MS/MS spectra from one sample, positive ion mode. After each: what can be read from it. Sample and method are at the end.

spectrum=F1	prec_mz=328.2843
105.0680(306)
107.0855(361) <C8H11+>
109.1006(672) <C8H13+>
131.0846(358) <C10H11+ (loss of C9H27NO3)>
136.1172(301)
147.1172(999) <C11H15+ (loss of C8H23NO3)>
163.1087(571)
165.1264(812) <C11H17O+ (loss of C8H21NO2)>
182.1671(280)
261.2211(288) <C18H29O+ (loss of CH9NO2)>
Assignment: Best ion formula, uncertain: C19H38NO3+. Confidence 0.54. RT 488 s.

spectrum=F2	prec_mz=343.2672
105.0715(451) <C8H9+>
107.0860(751) <C8H11+>
119.0872(671) <C9H11+>
131.0870(999) <C10H11+>
133.1033(681)
145.1025(598) <C11H13+ (loss of C12H22O2)>
147.1191(595)
159.1172(557) <C12H15+ (loss of C11H20O2)>
185.1349(473)
343.2657(519) <C23H35O2+ (precursor)>
Assignment: A weak lead: FA 22:6 methyl ester, C23H34O2, [M+H]+. Confidence 0.67. RT 538 s.

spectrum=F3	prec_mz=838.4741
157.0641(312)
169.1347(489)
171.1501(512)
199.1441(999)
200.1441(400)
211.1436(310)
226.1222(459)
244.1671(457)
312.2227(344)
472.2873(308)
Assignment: Unknown. RT 235 s.

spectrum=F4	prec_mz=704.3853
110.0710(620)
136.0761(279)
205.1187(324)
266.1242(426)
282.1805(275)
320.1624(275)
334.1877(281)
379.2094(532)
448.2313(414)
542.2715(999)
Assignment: No confident match or formula. RT 219 s.

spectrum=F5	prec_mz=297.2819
93.0711(412) <C7H9+>
95.0866(496) <C7H11+>
97.0640(409) <C6H9O+>
97.1008(643) <C7H13+>
107.0857(678) <C8H11+ (loss of C11H26O2)>
109.1016(367) <C8H13+ (loss of C11H24O2)>
111.0812(366) <C7H11O+ (loss of C12H26O)>
121.1012(999) <C9H13+ (loss of C10H24O2)>
135.1180(690) <C10H15+ (loss of C9H22O2)>
149.1323(360) <C11H17+ (loss of C8H20O2)>
Assignment: A weak lead: FA 18:1 methyl ester, C19H36O2, [M+H]+. Confidence 0.54. RT 580 s.

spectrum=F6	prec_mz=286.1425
115.0526(366)
135.0451(319) <C8H7O2+ (loss of C9H13NO)>
143.0492(427) <C10H7O+ (loss of C7H13NO2)>
150.0928(126) <C9H12NO+ (loss of C8H8O2)>
151.0980(134)
171.0446(311) <C11H7O2+ (loss of C6H13NO)>
172.0463(193)
173.0597(129) <C11H9O2+ (loss of C6H11NO)>
201.0555(999) <C12H9O3+ (loss of C5H11N)>
202.0577(318)
Assignment: [M+H]+ of C17H19NO3, probably Piperine, O=C(C=CC=Cc1ccc2c(c1)OCO2)N1CCCCC1. Confidence 0.88. RT 343 s.
Chance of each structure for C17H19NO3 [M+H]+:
- Piperine, O=C(C=CC=Cc1ccc2c(c1)OCO2)N1CCCCC1, p=88%
- not listed, p=12%

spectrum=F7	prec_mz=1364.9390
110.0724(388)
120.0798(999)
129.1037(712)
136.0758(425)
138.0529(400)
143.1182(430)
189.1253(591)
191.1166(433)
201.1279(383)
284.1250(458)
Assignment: Small ions: 129.1037 C6H13N2O+. RT 309 s.

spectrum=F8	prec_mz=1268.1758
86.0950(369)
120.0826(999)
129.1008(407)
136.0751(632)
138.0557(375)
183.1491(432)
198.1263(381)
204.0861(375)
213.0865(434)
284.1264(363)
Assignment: Small ions: 86.0950 C5H12N+. RT 302 s.

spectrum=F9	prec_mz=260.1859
81.0699(74) <C6H9+ (loss of C7H17NO4)>
85.0292(999) <C4H5O2+ (loss of C9H21NO2)>
111.0794(78) <C7H11O+ (loss of C6H15NO3)>
120.0529(74)
130.9999(87)
144.1011(188) <C7H14NO2+ (loss of C6H12O2)>
153.9779(102)
167.0280(73)
201.1172(238)
260.1883(96) <C13H26NO4+ (precursor)>
Assignment: Best ion formula, uncertain: C13H26NO4+. Confidence 0.80. RT 196 s.

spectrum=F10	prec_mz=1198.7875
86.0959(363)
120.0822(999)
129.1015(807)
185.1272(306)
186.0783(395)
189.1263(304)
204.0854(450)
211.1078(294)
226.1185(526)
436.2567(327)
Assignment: Small ions: 86.0959 C5H12N+. RT 307 s.

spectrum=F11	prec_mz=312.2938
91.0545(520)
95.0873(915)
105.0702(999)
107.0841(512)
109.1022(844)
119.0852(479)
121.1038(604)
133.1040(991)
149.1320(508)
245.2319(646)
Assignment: Small ions: 109.1022 C8H13+, 95.0873 C7H11+. RT 555 s.

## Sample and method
Organism or sample type: Homo sapiens
Mass spectrometer: maXis
Sample: method: RPLC positive mode, maXis impact HD; material: breast milk
Title: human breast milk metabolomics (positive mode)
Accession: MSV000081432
